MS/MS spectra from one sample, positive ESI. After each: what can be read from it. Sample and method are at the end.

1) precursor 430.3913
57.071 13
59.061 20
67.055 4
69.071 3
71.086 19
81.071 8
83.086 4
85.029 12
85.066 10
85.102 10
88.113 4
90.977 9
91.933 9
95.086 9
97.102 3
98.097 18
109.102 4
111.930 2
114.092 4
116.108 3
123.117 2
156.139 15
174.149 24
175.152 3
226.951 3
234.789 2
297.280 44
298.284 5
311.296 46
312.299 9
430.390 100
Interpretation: Ion C25H52NO4+, likely [M+H]+ of C25H51NO4; structure open. Class: Fatty Acyls. (p = 0.78). RT = 5.0 min.
Fragment ions: 57.071 C4H9+; 67.055 C5H7+; 69.071 C5H9+; 71.086 C5H11+; 81.071 C6H9+; 83.086 C6H11+; 85.029 C4H5O2+; 85.066 C5H9O+; 85.102 C6H13+; 88.113 C5H14N+; 95.086 C7H11+; 97.102 C7H13+; 98.097 C6H12N+; 109.102 C8H13+; 114.092 C6H12NO+; 116.108 C6H14NO+; 123.117 C9H15+; 156.139 C9H18NO+; 174.149 C9H20NO2+; 297.280 C19H37O2+; 311.296 C20H39O2+; 430.390 C25H52NO4+ (precursor)

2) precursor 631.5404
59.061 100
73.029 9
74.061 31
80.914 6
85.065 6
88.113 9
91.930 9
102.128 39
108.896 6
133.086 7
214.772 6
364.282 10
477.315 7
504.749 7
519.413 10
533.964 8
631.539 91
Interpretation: Fragments with one fitting formula: 102.128 C6H16N+, 88.113 C5H14N+, 74.061 C3H8NO+, 73.029 C3H5O2+, 59.061 C2H7N2+. RT = 5.1 min

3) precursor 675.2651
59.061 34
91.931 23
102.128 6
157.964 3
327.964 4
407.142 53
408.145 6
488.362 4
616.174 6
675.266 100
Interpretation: Best ion formula, uncertain: C33H50KO8P2+. Another ion of the same compound would help confirm this. RT = 5.2 min

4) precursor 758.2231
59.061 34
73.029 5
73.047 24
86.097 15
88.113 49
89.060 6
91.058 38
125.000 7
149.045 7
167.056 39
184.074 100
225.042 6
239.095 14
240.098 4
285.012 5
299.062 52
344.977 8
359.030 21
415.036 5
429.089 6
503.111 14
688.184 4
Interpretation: Reads as siloxane background ion. (p = 0.95). RT = 5.0 min

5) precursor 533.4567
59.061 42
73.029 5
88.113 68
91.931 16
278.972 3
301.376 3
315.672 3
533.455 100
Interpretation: Best ion formula, uncertain: C32H62NaO4+. Another ion of the same compound would help confirm this. Much of the strong signal is not assigned to this ion. RT = 5.1 min

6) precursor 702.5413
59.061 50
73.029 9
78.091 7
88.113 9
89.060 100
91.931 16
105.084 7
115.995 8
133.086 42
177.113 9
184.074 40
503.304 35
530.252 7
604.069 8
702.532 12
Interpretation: Fragments with one fitting formula: 89.060 C4H9O2+, 88.113 C5H14N+, 73.029 C3H5O2+, 59.061 C2H7N2+. Possible markers: 89.060 (polyethylene glycol unit). RT = 5.0 min

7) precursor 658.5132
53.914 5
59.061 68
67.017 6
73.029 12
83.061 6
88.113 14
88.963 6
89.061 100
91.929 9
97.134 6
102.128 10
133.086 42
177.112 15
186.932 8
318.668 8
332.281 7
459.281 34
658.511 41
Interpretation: Best ion formula, uncertain: C33H72NO11+. Class: Organooxygen compounds. (p = 0.72). RT = 5.1 min.
Possible structures for C33H68O11 [M+NH4]+ (probability): C13-Alcohol-10-ethoxylate, CCCCCCCCCCCCCOCCOCCOCCOCCOCCOCCOCCOCCOCCOCCO 22%; CCCCCCCCCCCC(C)OCCOCCOCCOCCOCCOCCOCCOCCOCCOCCO 16%; something else 62%
Fragment ions: 73.029 C3H5O2+; 89.061 C4H9O2+; 133.086 C6H13O3+; 177.112 C8H17O4+; 332.281 C18H38NO4+; 459.281 C20H43O11+; 658.511 C33H72NO11+ (precursor)

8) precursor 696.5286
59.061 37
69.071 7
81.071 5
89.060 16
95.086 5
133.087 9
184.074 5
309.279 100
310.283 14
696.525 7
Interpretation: [M+NH4]+ of C36H70O11; a weak lead is CCCCCCCCC=CCCCCCCCC(=O)OCCOCCOCCOCCOCCOCCOCCOCCOCCO or something close to it. Class: Fatty Acyls. (p = 0.63). RT = 5.2 min.
Possible structures for C36H70O11 [M+NH4]+ (probability): CCCCCCCCC=CCCCCCCCC(=O)OCCOCCOCCOCCOCCOCCOCCOCCOCCO 63%; something else 37%
Fragment ions: 69.071 C5H9+; 81.071 C6H9+; 89.060 C4H9O2+; 95.086 C7H11+; 133.087 C6H13O3+; 309.279 C20H37O2+; 696.525 C36H74NO11+ (precursor)

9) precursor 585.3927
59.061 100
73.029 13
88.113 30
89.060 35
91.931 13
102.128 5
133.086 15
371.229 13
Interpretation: Fragments with one fitting formula: 102.128 C6H16N+, 89.060 C4H9O2+, 88.113 C5H14N+, 73.029 C3H5O2+, 59.061 C2H7N2+. Possible markers: 89.060 (polyethylene glycol unit). RT = 5.0 min

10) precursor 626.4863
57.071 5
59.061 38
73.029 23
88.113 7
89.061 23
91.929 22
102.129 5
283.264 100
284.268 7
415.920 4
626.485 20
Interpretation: [M+NH4]+ of C32H64O10; a weak lead is CCCCCCCCCCCCCCCC(=O)OCCOCCOCCOCCOCCOCCOCCOCCO or something close to it. Class: Fatty Acyls. (p = 0.62). RT = 5.1 min.
Possible structures for C32H64O10 [M+NH4]+ (probability): CCCCCCCCCCCCCCCC(=O)OCCOCCOCCOCCOCCOCCOCCOCCO 62%; something else 38%
Fragment ions: 57.071 C4H9+; 73.029 C3H5O2+; 89.061 C4H9O2+; 283.264 C18H35O2+; 626.485 C32H68NO10+ (precursor)

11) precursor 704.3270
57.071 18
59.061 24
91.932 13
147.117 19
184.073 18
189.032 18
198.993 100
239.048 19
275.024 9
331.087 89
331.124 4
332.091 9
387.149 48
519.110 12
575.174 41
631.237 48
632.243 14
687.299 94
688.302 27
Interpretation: Ranked ion formulas (unconfirmed): C38H44F2N5O6+ (96% of fragment height). Assuming C38H44F2N5O6+: peaks explained: 687.299 C38H41F2N4O6+, 631.237 C34H33F2N4O6+, 575.174 C30H25F2N4O6+, 519.110 C26H17F2N4O6+, 147.117 C11H15+, 59.061 C2H7N2+, 57.071 C4H9+. RT = 5.2 min

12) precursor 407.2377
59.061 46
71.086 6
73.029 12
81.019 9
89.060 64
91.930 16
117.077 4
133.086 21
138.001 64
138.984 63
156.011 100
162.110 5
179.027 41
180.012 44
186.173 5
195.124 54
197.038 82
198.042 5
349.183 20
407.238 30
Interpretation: Fragments with one fitting formula: 89.060 C4H9O2+, 73.029 C3H5O2+, 71.086 C5H11+, 59.061 C2H7N2+. Possible markers: 89.060 (polyethylene glycol unit). RT = 5.1 min

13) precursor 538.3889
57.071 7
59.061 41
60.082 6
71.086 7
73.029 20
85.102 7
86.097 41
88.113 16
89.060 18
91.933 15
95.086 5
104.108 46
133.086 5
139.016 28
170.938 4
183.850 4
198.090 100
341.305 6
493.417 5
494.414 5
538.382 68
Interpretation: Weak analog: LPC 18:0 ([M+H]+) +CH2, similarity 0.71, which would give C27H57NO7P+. Fragments with one fitting formula: 104.108 C5H14NO+, 89.060 C4H9O2+, 88.113 C5H14N+, 86.097 C5H12N+, 85.102 C6H13+, 73.029 C3H5O2+, 71.086 C5H11+, 60.082 C3H10N+, 59.061 C2H7N2+, 57.071 C4H9+. Possible markers: 104.108 (choline), 89.060 (polyethylene glycol unit), 86.097 (leucine or isoleucine immonium). RT = 5.1 min

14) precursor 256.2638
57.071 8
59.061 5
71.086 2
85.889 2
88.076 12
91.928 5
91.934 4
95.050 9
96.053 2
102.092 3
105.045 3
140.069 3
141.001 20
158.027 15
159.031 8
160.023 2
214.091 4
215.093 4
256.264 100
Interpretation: Ion C16H34NO+, likely [M+H]+ of C16H33NO; structure open. RT = 5.0 min

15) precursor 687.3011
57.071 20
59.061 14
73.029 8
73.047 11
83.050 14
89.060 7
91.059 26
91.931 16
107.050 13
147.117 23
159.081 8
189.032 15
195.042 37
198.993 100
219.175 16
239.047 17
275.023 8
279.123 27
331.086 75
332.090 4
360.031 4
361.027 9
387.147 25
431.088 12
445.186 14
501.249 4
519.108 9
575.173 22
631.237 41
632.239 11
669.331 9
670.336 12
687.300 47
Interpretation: Fragments with one fitting formula: 89.060 C4H9O2+, 73.029 C3H5O2+, 59.061 C2H7N2+, 57.071 C4H9+. RT = 5.2 min

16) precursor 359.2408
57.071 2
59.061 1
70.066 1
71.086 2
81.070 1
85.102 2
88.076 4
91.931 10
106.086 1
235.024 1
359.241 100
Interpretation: Fragments with one fitting formula: 106.086 C4H12NO2+, 88.076 C4H10NO+, 85.102 C6H13+, 81.070 C6H9+, 71.086 C5H11+, 70.066 C4H8N+, 59.061 C2H7N2+, 57.071 C4H9+. RT = 5.0 min

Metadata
Organism: Homo sapiens
Mass spectrometer: Q-Exactive
Preparation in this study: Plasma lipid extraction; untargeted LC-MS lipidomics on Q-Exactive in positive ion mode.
Method: positive mode LC-MS, Q-Exactive
Clinical group: early-stage lung cancer
Material: plasma
Data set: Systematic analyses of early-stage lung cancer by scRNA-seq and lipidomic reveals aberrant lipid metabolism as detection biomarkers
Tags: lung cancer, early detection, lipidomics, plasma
